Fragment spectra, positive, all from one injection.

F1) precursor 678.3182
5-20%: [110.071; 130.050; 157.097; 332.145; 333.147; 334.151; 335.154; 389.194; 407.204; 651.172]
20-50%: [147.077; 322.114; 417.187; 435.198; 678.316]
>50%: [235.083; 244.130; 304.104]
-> Tentative composition C29H44N9O10+. Class: Polypeptides. (p = 0.85). Retention time: 1.3 min.
Peak assignments: 678.316 precursor; 407.204 C18H27N6O5+; 389.194 C18H25N6O4+; 244.130 C10H18N3O4+; 235.083 C10H11N4O3+; 157.097 C7H13N2O2+; 147.077 C5H11N2O3+; 130.050 C5H8NO3+; 110.071 C5H8N3+

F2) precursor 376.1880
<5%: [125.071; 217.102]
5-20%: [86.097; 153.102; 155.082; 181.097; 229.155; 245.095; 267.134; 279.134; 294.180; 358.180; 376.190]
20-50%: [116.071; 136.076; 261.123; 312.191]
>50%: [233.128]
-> [M+H]+ of C19H25N3O5; a weak lead is Pro-Tyr-Pro, O=C(NC(Cc1ccc(O)cc1)C(=O)N1CCCC1C(=O)O)C1CCCN1 or something close to it. (p = 0.67). Retention time: 1.3 min.
Peak assignments: 376.190 precursor; 294.180 C15H24N3O3+; 279.134 C14H19N2O4+; 267.134 C13H19N2O4+; 261.123 C14H17N2O3+; 245.095 C18H13O+; 233.128 C13H17N2O2+; 229.155 C11H21N2O3+; 181.097 C9H13N2O2+; 155.082 C7H11N2O2+; 153.102 C8H13N2O+; 136.076 C8H10NO+; 116.071 C5H10NO2+; 86.097 C5H12N+
Possible structures for C19H25N3O5 [M+H]+ (probability): 0.67 Pro-Tyr-Pro, O=C(NC(Cc1ccc(O)cc1)C(=O)N1CCCC1C(=O)O)C1CCCN1; 0.33 other

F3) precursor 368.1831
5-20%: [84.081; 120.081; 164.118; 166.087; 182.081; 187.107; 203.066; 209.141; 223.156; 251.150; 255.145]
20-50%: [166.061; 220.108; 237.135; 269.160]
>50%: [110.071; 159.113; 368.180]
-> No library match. Formula candidates: C18H22N7O2+ (score 0.09, explains 93%). By mass alone: 166.087 C9H12NO2+, 164.118 C9H14N3+, 159.113 C7H15N2O2+, 120.081 C8H10N+, 110.071 C5H8N3+, 84.081 C5H10N+. Retention time: 1.3 min.

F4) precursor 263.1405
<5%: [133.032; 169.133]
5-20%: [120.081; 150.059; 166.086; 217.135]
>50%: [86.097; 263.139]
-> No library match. No formula scored well. By mass alone: 120.081 C8H10N+, 86.097 C5H12N+. Retention time: 1.3 min.

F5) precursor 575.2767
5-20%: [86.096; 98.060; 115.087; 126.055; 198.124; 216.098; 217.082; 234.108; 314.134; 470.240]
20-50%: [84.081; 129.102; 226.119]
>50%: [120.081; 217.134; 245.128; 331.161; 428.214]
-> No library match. Formula candidates: C21H43N4O14+ (score 0.10, explains 97%). By mass alone: 129.102 C6H13N2O+, 126.055 C6H8NO2+, 120.081 C8H10N+, 115.087 C5H11N2O+, 98.060 C5H8NO+, 86.096 C5H12N+, 84.081 C5H10N+. Retention time: 1.3 min.

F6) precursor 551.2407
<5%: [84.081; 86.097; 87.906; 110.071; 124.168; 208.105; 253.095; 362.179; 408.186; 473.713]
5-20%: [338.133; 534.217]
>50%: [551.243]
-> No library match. No formula scored well. By mass alone: 110.071 C5H8N3+, 86.097 C5H12N+, 84.081 C5H10N+. Retention time: 1.3 min.

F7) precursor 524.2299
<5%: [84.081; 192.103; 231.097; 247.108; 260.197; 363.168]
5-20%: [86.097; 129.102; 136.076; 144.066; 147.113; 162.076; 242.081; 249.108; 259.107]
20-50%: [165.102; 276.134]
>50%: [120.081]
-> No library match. No formula scored well. By mass alone: 165.102 C9H13N2O+, 162.076 C6H12NO4+, 147.113 C6H15N2O2+, 144.066 C6H10NO3+, 136.076 C8H10NO+, 129.102 C6H13N2O+, 120.081 C8H10N+, 86.097 C5H12N+. Retention time: 1.3 min.

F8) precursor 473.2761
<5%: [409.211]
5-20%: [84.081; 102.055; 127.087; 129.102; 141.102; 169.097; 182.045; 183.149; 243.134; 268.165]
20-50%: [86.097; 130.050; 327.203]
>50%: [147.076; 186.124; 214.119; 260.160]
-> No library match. Formula candidates: C25H37N4O5+ (score 0.14, explains 97%). By mass alone: 169.097 C8H13N2O2+, 147.076 C5H11N2O3+, 141.102 C7H13N2O+, 130.050 C5H8NO3+, 129.102 C6H13N2O+, 127.087 C6H11N2O+, 102.055 C4H8NO2+, 86.097 C5H12N+, 84.081 C5H10N+. Retention time: 1.3 min.

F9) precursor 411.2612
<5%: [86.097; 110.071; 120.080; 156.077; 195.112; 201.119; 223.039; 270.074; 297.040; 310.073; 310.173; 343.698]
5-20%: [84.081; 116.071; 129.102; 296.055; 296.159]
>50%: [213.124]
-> [M+H]+ of C20H34N4O5; a weak lead is CC(C)C(N)C(=O)NC(C(=O)N1CCCC1C(=O)N1CCCC1C(=O)O)C(C)C or something close to it. (p = 0.65). Retention time: 1.3 min.
Peak assignments: 213.124 C10H17N2O3+; 195.112 C10H15N2O2+; 129.102 C6H13N2O+; 116.071 C5H10NO2+; 110.071 C5H8N3+; 86.097 C5H12N+; 84.081 C5H10N+
Possible structures for C20H34N4O5 [M+H]+ (probability): 0.65 CC(C)C(N)C(=O)NC(C(=O)N1CCCC1C(=O)N1CCCC1C(=O)O)C(C)C; 0.35 other

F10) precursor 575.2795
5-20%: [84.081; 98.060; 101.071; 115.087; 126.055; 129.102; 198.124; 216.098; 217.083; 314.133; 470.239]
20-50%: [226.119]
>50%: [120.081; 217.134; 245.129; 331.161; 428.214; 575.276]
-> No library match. Formula candidates: C25H40N6NaO8+ (score 0.11, explains 100%). By mass alone: 129.102 C6H13N2O+, 126.055 C6H8NO2+, 120.081 C8H10N+, 115.087 C5H11N2O+, 101.071 C4H9N2O+, 98.060 C5H8NO+, 84.081 C5H10N+. Retention time: 1.4 min.

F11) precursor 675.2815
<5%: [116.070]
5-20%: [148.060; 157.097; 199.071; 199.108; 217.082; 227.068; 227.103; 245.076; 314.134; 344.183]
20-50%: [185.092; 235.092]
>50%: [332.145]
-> The ion is C27H43N6O14+. Class: Polypeptides. A better scan would help confirm this. (p = 0.94). Retention time: 1.4 min.
Peak assignments: 344.183 C15H26N3O6+; 332.145 C13H22N3O7+; 245.076 C9H13N2O6+; 235.092 C8H15N2O6+; 227.068 C10H7N6O+; 199.108 C9H15N2O3+; 199.071 C8H11N2O4+; 185.092 C8H13N2O3+; 157.097 C7H13N2O2+; 148.060 C5H10NO4+

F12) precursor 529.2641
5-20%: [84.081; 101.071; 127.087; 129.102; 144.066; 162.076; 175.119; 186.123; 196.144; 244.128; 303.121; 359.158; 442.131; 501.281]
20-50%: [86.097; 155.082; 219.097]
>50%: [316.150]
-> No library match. No formula scored well. By mass alone: 162.076 C6H12NO4+, 155.082 C7H11N2O2+, 144.066 C6H10NO3+, 129.102 C6H13N2O+, 127.087 C6H11N2O+, 101.071 C4H9N2O+, 86.097 C5H12N+, 84.081 C5H10N+. Retention time: 1.4 min.

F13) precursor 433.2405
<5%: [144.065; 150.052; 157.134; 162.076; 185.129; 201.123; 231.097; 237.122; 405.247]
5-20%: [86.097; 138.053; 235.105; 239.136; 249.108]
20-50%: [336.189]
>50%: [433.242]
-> C20H34N4NaO5+; most likely C20H34N4O5 as [M+Na]+. No structure assigned. A better scan would help confirm this. (p = 0.78). Retention time: 1.4 min.
Peak assignments: 433.242 precursor; 336.189 C15H27N3NaO4+; 249.108 C10H16N3NaO3+•; 239.136 C10H20N2NaO3+; 235.105 C10H16N2NaO3+; 231.097 C9H15N2O5+; 201.123 C9H17N2O3+; 185.129 C9H17N2O2+; 162.076 C6H12NO4+; 157.134 C8H17N2O+; 144.065 C6H10NO3+; 138.053 C5H9NNaO2+; 86.097 C5H12N+
Possible structures for C20H34N4O5 [M+Na]+ (probability): 0.46 CC(C)C(N)C(=O)NC(C(=O)N1CCCC1C(=O)N1CCCC1C(=O)O)C(C)C; 0.54 other

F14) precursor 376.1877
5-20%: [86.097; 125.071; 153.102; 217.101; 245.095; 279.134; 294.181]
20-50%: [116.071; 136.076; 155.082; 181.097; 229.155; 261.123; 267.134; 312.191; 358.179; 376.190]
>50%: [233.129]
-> [M+H]+ of C19H25N3O5; a weak lead is Pro-Tyr-Pro, O=C(NC(Cc1ccc(O)cc1)C(=O)N1CCCC1C(=O)O)C1CCCN1 or something close to it. A better scan would help confirm this. (p = 0.62). Retention time: 1.4 min.
Peak assignments: 376.190 precursor; 294.181 C15H24N3O3+; 279.134 C14H19N2O4+; 267.134 C13H19N2O4+; 261.123 C14H17N2O3+; 233.129 C13H17N2O2+; 229.155 C11H21N2O3+; 217.101 C17H13+; 181.097 C9H13N2O2+; 155.082 C7H11N2O2+; 153.102 C8H13N2O+; 136.076 C8H10NO+; 125.071 C6H9N2O+; 116.071 C5H10NO2+; 86.097 C5H12N+
Possible structures for C19H25N3O5 [M+H]+ (probability): 0.62 Pro-Tyr-Pro, O=C(NC(Cc1ccc(O)cc1)C(=O)N1CCCC1C(=O)O)C1CCCN1; 0.38 other

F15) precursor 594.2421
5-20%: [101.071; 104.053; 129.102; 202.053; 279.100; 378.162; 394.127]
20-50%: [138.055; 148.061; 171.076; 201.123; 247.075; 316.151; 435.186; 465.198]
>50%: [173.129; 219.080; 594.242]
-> C23H40N5O11S+; most likely C23H39N5O11S as [M+H]+. No structure assigned. (p = 0.79). Retention time: 1.4 min.
Peak assignments: 594.242 precursor; 465.198 C21H29N4O8+; 378.162 C13H24N5O8+; 316.151 C13H22N3O6+; 202.053 C8H12NO3S+; 201.123 C9H17N2O3+; 173.129 C8H17N2O2+; 171.076 C7H11N2O3+; 148.061 C5H10NO4+; 138.055 C7H8NO2+; 129.102 C6H13N2O+; 104.053 C4H10NS+; 101.071 C4H9N2O+

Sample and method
Organism or sample type: Bacillus subtilis
Mass spectrometer: Q-Exactive
Study design: LC-MS/MS data from Bacillus subtilis cultures used as test data for an MZmine and GNPS tutorial. The design compares a wild type with a surfactin (srf) knockout and a post-interaction sample.
This injection: genotype: wild type
Project: SystemWide MS course MZmine-GNPS tutorial Test Data
Tags: Metabolomics, MZmine, GNPS, test data
